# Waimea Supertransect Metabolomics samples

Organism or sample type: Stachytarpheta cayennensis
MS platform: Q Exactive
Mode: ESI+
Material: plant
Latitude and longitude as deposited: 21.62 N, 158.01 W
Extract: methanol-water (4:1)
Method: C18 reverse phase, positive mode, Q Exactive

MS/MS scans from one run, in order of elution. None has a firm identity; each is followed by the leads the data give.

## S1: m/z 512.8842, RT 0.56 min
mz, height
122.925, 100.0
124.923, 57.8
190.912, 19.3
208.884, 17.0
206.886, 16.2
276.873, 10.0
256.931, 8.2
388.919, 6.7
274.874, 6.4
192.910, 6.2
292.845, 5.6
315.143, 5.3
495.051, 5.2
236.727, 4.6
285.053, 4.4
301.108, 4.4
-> Likely inorganic or metal-containing ion.

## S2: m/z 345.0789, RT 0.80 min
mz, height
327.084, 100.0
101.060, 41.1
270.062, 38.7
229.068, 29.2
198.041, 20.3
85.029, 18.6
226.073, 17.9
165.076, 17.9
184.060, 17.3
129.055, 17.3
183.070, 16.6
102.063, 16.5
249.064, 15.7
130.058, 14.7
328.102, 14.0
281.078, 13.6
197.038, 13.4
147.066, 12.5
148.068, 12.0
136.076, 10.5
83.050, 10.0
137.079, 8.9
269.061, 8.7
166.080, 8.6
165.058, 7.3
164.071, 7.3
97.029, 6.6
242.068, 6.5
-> Best ion formula, uncertain: C12H18NaO10+.

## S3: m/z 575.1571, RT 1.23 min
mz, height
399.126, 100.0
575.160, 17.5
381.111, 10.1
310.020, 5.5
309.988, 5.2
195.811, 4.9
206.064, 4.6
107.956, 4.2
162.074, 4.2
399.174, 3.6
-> Best ion formula, uncertain: C22H32NaO16+.
Fragment ions: 399.126: C16H24NaO10+; 575.160: C22H32NaO16+ (precursor)

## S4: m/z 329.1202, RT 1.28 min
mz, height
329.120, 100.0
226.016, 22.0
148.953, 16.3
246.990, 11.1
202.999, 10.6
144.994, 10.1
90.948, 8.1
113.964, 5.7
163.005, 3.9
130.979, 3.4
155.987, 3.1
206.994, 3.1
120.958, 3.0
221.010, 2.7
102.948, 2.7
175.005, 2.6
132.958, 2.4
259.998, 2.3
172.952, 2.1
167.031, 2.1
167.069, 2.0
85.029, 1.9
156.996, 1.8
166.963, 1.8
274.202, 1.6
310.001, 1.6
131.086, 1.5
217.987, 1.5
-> Best ion formula, uncertain: C13H22NaO8+. This ion alone may not settle the call.

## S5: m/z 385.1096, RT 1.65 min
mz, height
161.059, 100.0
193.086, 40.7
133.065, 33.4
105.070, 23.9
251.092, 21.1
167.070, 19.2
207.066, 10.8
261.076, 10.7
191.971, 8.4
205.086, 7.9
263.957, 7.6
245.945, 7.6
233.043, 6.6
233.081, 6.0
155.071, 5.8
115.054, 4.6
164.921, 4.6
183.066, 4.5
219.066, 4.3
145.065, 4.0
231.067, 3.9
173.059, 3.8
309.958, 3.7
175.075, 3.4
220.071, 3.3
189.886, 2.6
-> Low-mass fragments fit 155.071 C8H11O3+, 105.070 C8H9+. Formula candidates: C21H21O5S+ (82% of fragment height); C15H22NaO10+ (82% of fragment height).

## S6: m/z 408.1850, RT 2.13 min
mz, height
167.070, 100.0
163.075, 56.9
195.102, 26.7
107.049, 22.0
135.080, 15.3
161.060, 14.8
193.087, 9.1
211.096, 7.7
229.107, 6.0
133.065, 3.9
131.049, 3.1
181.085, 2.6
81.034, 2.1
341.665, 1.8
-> Formula candidates: C17H30NO10+ (95% of fragment height). The first would be C17H26O10 as [M+NH4]+. Under C17H30NO10+: assigned ions: 229.107 C11H17O5+, 211.096 C11H15O4+, 195.102 C11H15O3+, 193.087 C11H13O3+, 167.070 C9H11O3+, 163.075 C10H11O2+, 161.060 C10H9O2+, 135.080 C9H11O+, 107.049 C7H7O+.

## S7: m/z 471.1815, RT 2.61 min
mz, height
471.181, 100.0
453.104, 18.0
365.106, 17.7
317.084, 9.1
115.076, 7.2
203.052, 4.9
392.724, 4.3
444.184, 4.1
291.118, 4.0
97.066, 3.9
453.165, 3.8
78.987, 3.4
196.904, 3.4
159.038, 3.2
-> Precursor loses C6H12O6 to 291.118. Low-mass fragments fit 115.076 C6H11O2+.

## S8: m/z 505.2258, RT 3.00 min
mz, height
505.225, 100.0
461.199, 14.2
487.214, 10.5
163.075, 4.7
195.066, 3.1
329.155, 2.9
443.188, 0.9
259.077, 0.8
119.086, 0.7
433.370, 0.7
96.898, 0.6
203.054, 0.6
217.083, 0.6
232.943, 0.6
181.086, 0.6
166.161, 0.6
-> Unassigned.
